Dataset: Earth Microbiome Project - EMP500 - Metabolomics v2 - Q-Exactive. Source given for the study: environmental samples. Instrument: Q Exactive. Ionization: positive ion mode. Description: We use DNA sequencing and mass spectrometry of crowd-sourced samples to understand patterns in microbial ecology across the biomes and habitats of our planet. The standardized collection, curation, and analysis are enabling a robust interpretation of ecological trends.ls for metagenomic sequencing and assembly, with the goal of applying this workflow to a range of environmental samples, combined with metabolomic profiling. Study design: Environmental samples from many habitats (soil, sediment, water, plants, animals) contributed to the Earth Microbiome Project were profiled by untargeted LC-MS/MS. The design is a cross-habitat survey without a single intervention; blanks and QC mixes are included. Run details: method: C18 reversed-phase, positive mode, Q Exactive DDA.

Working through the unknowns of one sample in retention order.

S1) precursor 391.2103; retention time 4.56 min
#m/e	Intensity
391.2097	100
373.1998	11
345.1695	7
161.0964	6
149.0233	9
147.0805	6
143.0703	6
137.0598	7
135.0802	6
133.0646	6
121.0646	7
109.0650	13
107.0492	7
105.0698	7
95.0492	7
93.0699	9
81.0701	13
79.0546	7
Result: Ion C20H32NaO6+, likely [M+Na]+ of C20H32O6; structure open.
Assigned peaks: 79.0546 C6H7+; 81.0701 C6H9+; 93.0699 C7H9+; 95.0492 C6H7O+; 105.0698 C8H9+; 107.0492 C7H7O+; 109.0650 C7H9O+; 121.0646 C8H9O+; 133.0646 C9H9O+; 135.0802 C9H11O+; 137.0598 C8H9O2+; 143.0703 C7H11O3+; 147.0805 C10H11O+; 149.0233 C8H5O3+; 161.0964 C11H13O+; 373.1998 C20H30NaO5+ loss of H2O; 391.2097 C20H32NaO6+ precursor

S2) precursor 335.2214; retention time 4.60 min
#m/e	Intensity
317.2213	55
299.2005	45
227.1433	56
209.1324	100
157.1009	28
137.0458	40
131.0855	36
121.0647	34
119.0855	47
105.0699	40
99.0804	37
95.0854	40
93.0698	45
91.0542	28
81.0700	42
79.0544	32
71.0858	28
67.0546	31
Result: Best ion formula, uncertain: C20H31O4+.
Assigned peaks: 67.0546 C5H7+; 71.0858 C5H11+; 79.0544 C6H7+; 81.0700 C6H9+; 91.0542 C7H7+; 93.0698 C7H9+; 95.0854 C7H11+; 99.0804 C6H11O+; 105.0699 C8H9+; 119.0855 C9H11+; 121.0647 C8H9O+; 131.0855 C10H11+; 157.1009 C12H13+; 299.2005 C20H27O2+ loss of 2 H2O

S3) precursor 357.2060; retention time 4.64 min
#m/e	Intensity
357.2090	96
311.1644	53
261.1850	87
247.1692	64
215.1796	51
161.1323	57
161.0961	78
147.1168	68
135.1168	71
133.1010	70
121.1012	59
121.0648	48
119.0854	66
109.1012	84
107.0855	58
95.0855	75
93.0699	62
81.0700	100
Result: Ion formula C22H29O4+; adduct and structure open. This scan alone may not settle the call.
Assigned peaks: 81.0700 C6H9+; 93.0699 C7H9+; 95.0855 C7H11+; 107.0855 C8H11+; 109.1012 C8H13+; 119.0854 C9H11+; 121.0648 C8H9O+; 135.1168 C10H15+; 147.1168 C11H15+; 161.0961 C11H13O+; 161.1323 C12H17+; 215.1796 C16H23+; 247.1692 C16H23O2+; 261.1850 C17H25O2+ loss of C5H4O2; 311.1644 C20H23O3+ loss of C2H6O; 357.2090 C22H29O4+ precursor

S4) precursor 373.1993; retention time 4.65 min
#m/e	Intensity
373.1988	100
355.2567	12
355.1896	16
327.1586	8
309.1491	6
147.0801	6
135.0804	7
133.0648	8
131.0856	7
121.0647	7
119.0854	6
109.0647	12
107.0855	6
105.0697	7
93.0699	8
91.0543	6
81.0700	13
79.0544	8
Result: Best ion formula, uncertain: C20H30NaO5+.
Assigned peaks: 79.0544 C6H7+; 81.0700 C6H9+; 91.0543 C7H7+; 93.0699 C7H9+; 105.0697 C8H9+; 107.0855 C8H11+; 109.0647 C7H9O+; 119.0854 C9H11+; 121.0647 C8H9O+; 131.0856 C10H11+; 133.0648 C9H9O+; 135.0804 C9H11O+; 147.0801 C10H11O+; 373.1988 C20H30NaO5+ precursor

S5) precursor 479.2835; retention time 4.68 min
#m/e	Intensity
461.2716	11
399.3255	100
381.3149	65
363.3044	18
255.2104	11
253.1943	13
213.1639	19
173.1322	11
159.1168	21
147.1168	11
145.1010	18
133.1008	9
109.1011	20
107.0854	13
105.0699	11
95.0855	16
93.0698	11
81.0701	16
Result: Ion C27H43O5S+, likely [M+H-2H2O]+ of C27H46O7S; structure open. Likely class: Steroids and steroid derivatives.
Assigned peaks: 81.0701 C6H9+; 93.0698 C7H9+; 95.0855 C7H11+; 105.0699 C8H9+; 107.0854 C8H11+; 109.1011 C8H13+; 145.1010 C11H13+; 147.1168 C11H15+; 159.1168 C12H15+; 173.1322 C13H17+; 213.1639 C16H21+; 253.1943 C19H25+; 255.2104 C19H27+; 381.3149 C27H41O+ loss of H2O4S; 399.3255 C27H43O2+ loss of SO3; 461.2716 C27H41O4S+ loss of H2O

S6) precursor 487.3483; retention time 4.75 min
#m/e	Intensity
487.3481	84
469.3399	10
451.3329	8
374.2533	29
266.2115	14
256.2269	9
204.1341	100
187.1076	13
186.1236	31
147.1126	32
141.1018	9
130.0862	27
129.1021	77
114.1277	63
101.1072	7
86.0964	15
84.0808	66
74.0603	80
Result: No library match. Candidate ion formulas, none certain: C24H47N4O6+, score 0.27. By mass alone: 147.1126 C6H15N2O2+, 130.0862 C6H12NO2+, 129.1021 C6H13N2O+, 114.1277 C7H16N+, 101.1072 C5H13N2+, 86.0964 C5H12N+, 84.0808 C5H10N+, 74.0603 C3H8NO+. Often a marker: 84.0808 (lysine or pipecolate immonium); isomers are possible.

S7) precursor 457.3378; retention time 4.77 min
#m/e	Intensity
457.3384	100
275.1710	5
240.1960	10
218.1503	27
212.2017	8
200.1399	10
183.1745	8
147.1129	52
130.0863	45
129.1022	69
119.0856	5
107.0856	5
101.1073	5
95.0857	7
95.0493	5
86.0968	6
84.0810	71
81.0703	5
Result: Ion C23H45N4O5+, likely [M+H]+ of C23H44N4O5; structure open.
Structure candidates for C23H44N4O5 [M+H]+, most likely first: CCCCCCCCCCCC(=O)NCC(=O)NC(C)C(=O)NC(CCCCN)C(=O)O (in silico), p=0.17; other, p=0.83
Assigned peaks: 81.0703 C6H9+; 84.0810 C5H10N+; 86.0968 C5H12N+; 95.0493 C6H7O+; 95.0857 C7H11+; 101.1073 C5H13N2+; 107.0856 C8H11+; 119.0856 C9H11+; 129.1022 C6H13N2O+; 130.0863 C6H12NO2+; 147.1129 C6H15N2O2+; 183.1745 C12H23O+; 200.1399 C9H18N3O2+; 212.2017 C13H26NO+; 218.1503 C9H20N3O3+; 240.1960 C14H26NO2+; 275.1710 C11H23N4O4+; 457.3384 C23H45N4O5+ precursor

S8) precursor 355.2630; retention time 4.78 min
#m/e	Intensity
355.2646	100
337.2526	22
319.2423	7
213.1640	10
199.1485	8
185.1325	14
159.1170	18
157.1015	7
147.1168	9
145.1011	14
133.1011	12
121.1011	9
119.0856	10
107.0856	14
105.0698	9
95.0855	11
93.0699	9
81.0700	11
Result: Ion C24H35O2+, likely [M+H-2H2O]+ of C24H38O4; structure open. Likely class: Steroids and steroid derivatives.
Assigned peaks: 81.0700 C6H9+; 93.0699 C7H9+; 95.0855 C7H11+; 105.0698 C8H9+; 107.0856 C8H11+; 119.0856 C9H11+; 145.1011 C11H13+; 147.1168 C11H15+; 157.1015 C12H13+; 159.1170 C12H15+; 185.1325 C14H17+; 199.1485 C15H19+; 213.1640 C16H21+; 319.2423 C24H31+ loss of 2 H2O; 337.2526 C24H33O+ loss of H2O; 355.2646 C24H35O2+ precursor

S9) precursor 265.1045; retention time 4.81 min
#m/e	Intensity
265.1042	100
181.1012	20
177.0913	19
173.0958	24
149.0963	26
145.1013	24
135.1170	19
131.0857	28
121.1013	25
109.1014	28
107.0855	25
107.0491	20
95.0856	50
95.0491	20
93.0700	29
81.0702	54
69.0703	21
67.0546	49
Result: Ion C12H18NaO5+, likely [M+Na]+ of C12H18O5; structure open.
Assigned peaks: 67.0546 C5H7+; 69.0703 C5H9+; 81.0702 C6H9+; 93.0700 C7H9+; 95.0491 C6H7O+; 95.0856 C7H11+; 107.0491 C7H7O+; 107.0855 C8H11+; 109.1014 C8H13+; 131.0857 C10H11+; 135.1170 C10H15+; 145.1013 C11H13+; 149.0963 C10H13O+; 173.0958 C12H13O+ loss of H5NaO4; 177.0913 C11H13O2+ loss of CH5NaO3; 265.1042 C12H18NaO5+ precursor

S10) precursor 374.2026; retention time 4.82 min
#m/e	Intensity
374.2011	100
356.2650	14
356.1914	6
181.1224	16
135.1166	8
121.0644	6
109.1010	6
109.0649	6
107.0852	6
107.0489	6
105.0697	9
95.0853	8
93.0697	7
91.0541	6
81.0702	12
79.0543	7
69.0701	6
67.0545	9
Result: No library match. No formula scored well. Precursor loses H2O to 356.1914. By mass alone: 135.1166 C10H15+, 109.1010 C8H13+, 109.0649 C7H9O+, 107.0852 C8H11+, 107.0489 C7H7O+, 105.0697 C8H9+, 95.0853 C7H11+, 93.0697 C7H9+, 91.0541 C7H7+, 81.0702 C6H9+, 79.0543 C6H7+, 69.0701 C5H9+, 67.0545 C5H7+. Often a marker: 91.0541 (benzyl or tropylium); isomers are possible.

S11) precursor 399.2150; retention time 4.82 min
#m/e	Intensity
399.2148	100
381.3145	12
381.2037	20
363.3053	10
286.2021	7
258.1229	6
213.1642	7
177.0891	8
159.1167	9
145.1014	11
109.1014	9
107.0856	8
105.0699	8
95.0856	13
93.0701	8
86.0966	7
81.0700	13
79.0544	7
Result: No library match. No formula scored well. Precursor loses H2O to 381.2037. By mass alone: 159.1167 C12H15+, 145.1014 C11H13+, 109.1014 C8H13+, 107.0856 C8H11+, 105.0699 C8H9+, 95.0856 C7H11+, 93.0701 C7H9+, 86.0966 C5H12N+, 81.0700 C6H9+, 79.0544 C6H7+. Often a marker: 86.0966 (leucine or isoleucine immonium); isomers are possible.

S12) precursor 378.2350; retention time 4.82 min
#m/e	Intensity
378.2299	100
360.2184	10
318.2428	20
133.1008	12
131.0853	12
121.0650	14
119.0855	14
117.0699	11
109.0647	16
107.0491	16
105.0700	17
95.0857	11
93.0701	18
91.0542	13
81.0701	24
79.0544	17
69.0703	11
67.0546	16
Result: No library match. No formula scored well. By mass alone: 131.0853 C10H11+, 121.0650 C8H9O+, 119.0855 C9H11+, 117.0699 C9H9+, 109.0647 C7H9O+, 107.0491 C7H7O+, 105.0700 C8H9+, 95.0857 C7H11+, 93.0701 C7H9+, 91.0542 C7H7+, 81.0701 C6H9+, 79.0544 C6H7+, 69.0703 C5H9+, 67.0546 C5H7+. Often a marker: 91.0542 (benzyl or tropylium); isomers are possible.

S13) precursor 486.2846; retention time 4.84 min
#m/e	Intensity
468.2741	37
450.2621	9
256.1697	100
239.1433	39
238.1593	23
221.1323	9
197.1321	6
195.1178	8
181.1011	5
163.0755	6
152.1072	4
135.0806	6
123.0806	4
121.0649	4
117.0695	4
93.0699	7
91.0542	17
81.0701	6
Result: Ion C28H40NO6+, likely [M+H]+ of C28H39NO6; structure open.
Assigned peaks: 81.0701 C6H9+; 91.0542 C7H7+; 93.0699 C7H9+; 117.0695 C9H9+; 121.0649 C8H9O+; 123.0806 C8H11O+; 135.0806 C9H11O+; 152.1072 C9H14NO+; 163.0755 C10H11O2+; 181.1011 C14H13+; 195.1178 C15H15+; 197.1321 C15H17+; 221.1323 C17H17+; 238.1593 C17H20N+; 239.1433 C17H19O+; 256.1697 C17H22NO+; 450.2621 C28H36NO4+ loss of 2 H2O; 468.2741 C28H38NO5+ loss of H2O

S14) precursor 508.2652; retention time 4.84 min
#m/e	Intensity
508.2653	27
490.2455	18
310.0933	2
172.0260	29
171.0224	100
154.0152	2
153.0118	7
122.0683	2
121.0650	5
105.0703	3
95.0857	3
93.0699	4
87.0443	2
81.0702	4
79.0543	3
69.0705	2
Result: Best ion formula, uncertain: C28H39NNaO6+. Another ion of the same compound would help confirm this.
Assigned peaks: 121.0650 C8H9O+; 508.2653 C28H39NNaO6+ precursor

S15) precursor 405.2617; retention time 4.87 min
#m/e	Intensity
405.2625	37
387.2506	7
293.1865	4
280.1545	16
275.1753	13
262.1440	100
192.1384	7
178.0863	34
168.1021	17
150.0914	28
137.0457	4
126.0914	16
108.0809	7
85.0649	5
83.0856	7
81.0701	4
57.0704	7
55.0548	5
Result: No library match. No formula scored well. By mass alone: 150.0914 C9H12NO+, 126.0914 C7H12NO+, 108.0809 C7H10N+, 85.0649 C5H9O+, 83.0856 C6H11+, 57.0704 C4H9+.

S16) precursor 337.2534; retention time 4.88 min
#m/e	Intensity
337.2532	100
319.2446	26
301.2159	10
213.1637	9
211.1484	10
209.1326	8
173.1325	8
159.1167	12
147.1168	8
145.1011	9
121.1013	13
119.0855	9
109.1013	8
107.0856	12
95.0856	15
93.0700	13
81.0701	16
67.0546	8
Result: Ion formula C24H33O+; adduct and structure open.
Assigned peaks: 67.0546 C5H7+; 81.0701 C6H9+; 93.0700 C7H9+; 95.0856 C7H11+; 107.0856 C8H11+; 109.1013 C8H13+; 119.0855 C9H11+; 145.1011 C11H13+; 147.1168 C11H15+; 159.1167 C12H15+; 173.1325 C13H17+; 209.1326 C16H17+; 211.1484 C16H19+; 213.1637 C16H21+; 337.2532 C24H33O+ precursor

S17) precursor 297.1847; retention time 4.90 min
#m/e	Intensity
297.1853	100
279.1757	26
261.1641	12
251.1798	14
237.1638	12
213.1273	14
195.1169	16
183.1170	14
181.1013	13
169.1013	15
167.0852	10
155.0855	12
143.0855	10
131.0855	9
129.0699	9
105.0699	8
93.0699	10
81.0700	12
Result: Ion formula C20H25O2+; adduct and structure open.
Assigned peaks: 81.0700 C6H9+; 93.0699 C7H9+; 105.0699 C8H9+; 129.0699 C10H9+; 131.0855 C10H11+; 143.0855 C11H11+; 155.0855 C12H11+; 167.0852 C13H11+; 169.1013 C13H13+; 181.1013 C14H13+; 183.1170 C14H15+; 195.1169 C15H15+; 213.1273 C15H17O+ loss of C5H8O; 237.1638 C18H21+ loss of C2H4O2; 251.1798 C19H23+ loss of CH2O2; 261.1641 C20H21+ loss of 2 H2O; 297.1853 C20H25O2+ precursor

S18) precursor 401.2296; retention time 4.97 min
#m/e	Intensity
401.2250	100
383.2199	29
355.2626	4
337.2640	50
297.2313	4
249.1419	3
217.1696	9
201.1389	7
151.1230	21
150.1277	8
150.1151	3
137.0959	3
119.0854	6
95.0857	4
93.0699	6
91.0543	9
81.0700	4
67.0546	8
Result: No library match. No formula scored well. Precursor loses H2O to 383.2199. By mass alone: 151.1230 C9H15N2+, 150.1277 C10H16N+, 137.0959 C9H13O+, 119.0854 C9H11+, 95.0857 C7H11+, 93.0699 C7H9+, 91.0543 C7H7+, 81.0700 C6H9+, 67.0546 C5H7+. Often a marker: 91.0543 (benzyl or tropylium); isomers are possible.

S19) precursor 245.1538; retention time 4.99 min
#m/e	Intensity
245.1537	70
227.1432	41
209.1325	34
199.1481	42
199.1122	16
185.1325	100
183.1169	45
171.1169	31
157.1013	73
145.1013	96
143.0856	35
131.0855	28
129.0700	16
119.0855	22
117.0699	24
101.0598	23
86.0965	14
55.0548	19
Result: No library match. No formula scored well. Precursor loses H2O to 227.1432, 2 H2O to 209.1325, CH2O2 to 199.1481, C2H4O2 to 185.1325. By mass alone: 171.1169 C13H15+, 157.1013 C12H13+, 145.1013 C11H13+, 143.0856 C11H11+, 131.0855 C10H11+, 129.0700 C10H9+, 119.0855 C9H11+, 117.0699 C9H9+, 101.0598 C5H9O2+, 86.0965 C5H12N+, 55.0548 C4H7+.

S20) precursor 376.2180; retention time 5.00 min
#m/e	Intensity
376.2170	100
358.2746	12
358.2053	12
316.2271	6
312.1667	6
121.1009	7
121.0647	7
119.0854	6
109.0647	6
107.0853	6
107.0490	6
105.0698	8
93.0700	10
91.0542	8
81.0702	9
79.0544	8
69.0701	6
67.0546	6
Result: Best ion formula, uncertain: C22H31O5+. What was isolated is the M+1 isotope of that ion.

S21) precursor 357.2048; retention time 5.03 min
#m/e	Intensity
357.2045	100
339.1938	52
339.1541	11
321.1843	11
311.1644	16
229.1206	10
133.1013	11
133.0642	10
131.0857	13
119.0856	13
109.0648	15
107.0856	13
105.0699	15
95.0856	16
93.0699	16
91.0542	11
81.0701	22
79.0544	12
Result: Ion formula C22H29O4+; adduct and structure open.
Assigned peaks: 79.0544 C6H7+; 81.0701 C6H9+; 91.0542 C7H7+; 93.0699 C7H9+; 95.0856 C7H11+; 105.0699 C8H9+; 107.0856 C8H11+; 109.0648 C7H9O+; 119.0856 C9H11+; 131.0857 C10H11+; 133.0642 C9H9O+; 311.1644 C20H23O3+ loss of C2H6O; 321.1843 C22H25O2+ loss of 2 H2O; 357.2045 C22H29O4+ precursor

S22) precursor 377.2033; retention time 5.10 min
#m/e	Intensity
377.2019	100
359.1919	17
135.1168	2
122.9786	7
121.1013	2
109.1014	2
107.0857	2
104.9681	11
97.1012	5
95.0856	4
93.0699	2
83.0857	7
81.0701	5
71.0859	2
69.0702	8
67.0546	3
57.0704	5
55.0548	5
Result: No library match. No formula scored well. Precursor loses H2O to 359.1919. By mass alone: 135.1168 C10H15+, 109.1014 C8H13+, 107.0857 C8H11+, 97.1012 C7H13+, 95.0856 C7H11+, 93.0699 C7H9+, 83.0857 C6H11+, 81.0701 C6H9+, 71.0859 C5H11+, 69.0702 C5H9+, 67.0546 C5H7+, 57.0704 C4H9+, 55.0548 C4H7+.

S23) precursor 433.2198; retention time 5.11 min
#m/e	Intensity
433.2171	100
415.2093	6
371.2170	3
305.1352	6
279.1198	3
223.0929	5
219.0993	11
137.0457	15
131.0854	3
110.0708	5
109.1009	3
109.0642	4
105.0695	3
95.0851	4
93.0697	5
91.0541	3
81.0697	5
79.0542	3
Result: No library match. Candidate ion formulas, none certain: C20H29N6O5+, score 0.64. The first would be C20H28N6O5 as [M+H]+. If C20H29N6O5+: main product ions: 415.2093 C20H27N6O4+, 305.1352 C13H17N6O3+, 279.1198 C11H15N6O3+, 223.0929 C8H11N6O2+, 219.0993 C9H11N6O+, 137.0457 C5H5N4O+, 131.0854 C10H11+, 110.0708 C5H8N3+, 109.1009 C8H13+, 109.0642 C7H9O+, 105.0695 C8H9+, 95.0851 C7H11+, 93.0697 C7H9+, 91.0541 C7H7+, 81.0697 C6H9+, 79.0542 C6H7+. Precursor loses H2O to 415.2093.

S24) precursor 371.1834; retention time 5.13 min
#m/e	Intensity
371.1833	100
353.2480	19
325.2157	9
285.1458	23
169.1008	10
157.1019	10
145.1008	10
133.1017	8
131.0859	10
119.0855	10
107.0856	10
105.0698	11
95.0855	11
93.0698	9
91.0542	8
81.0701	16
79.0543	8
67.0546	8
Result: Best ion formula, uncertain: C22H27O5+. This scan alone may not settle the call.
Assigned peaks: 67.0546 C5H7+; 79.0543 C6H7+; 81.0701 C6H9+; 91.0542 C7H7+; 93.0698 C7H9+; 95.0855 C7H11+; 105.0698 C8H9+; 107.0856 C8H11+; 119.0855 C9H11+; 131.0859 C10H11+; 145.1008 C11H13+; 157.1019 C12H13+; 169.1008 C13H13+; 371.1833 C22H27O5+ precursor

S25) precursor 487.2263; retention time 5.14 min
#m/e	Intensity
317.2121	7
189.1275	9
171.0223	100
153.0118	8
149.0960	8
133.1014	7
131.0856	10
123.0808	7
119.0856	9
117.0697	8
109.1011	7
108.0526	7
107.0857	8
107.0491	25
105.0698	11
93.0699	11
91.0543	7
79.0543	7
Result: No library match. Candidate ion formulas, none certain: C26H35N2O5S+, score 0.55; C34H31O3+, score 0.33. If C26H35N2O5S+: fragments: 317.2121 C20H29O3+, 189.1275 C13H17O+, 153.0118 C6H5N2OS+, 149.0960 C10H13O+, 131.0856 C10H11+, 123.0808 C8H11O+, 119.0856 C9H11+, 117.0697 C9H9+, 109.1011 C8H13+, 107.0857 C8H11+, 107.0491 C7H7O+, 105.0698 C8H9+, 93.0699 C7H9+, 91.0543 C7H7+, 79.0543 C6H7+.
